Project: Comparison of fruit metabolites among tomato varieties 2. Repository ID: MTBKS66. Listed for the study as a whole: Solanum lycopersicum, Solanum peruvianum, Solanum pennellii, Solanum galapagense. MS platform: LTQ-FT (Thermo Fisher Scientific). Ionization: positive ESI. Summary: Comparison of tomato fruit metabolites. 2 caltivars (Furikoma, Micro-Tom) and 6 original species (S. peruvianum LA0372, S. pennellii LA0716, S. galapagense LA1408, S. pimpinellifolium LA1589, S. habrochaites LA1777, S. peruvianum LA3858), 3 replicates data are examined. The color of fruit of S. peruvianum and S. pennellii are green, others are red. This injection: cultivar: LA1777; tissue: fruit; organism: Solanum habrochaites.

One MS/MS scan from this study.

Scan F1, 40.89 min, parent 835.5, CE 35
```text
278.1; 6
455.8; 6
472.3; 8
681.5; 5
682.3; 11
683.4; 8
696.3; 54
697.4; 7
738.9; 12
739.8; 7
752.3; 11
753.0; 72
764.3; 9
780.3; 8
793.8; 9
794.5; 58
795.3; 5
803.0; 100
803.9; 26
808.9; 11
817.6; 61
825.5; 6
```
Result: Ion formula probably C43H80O13P+.
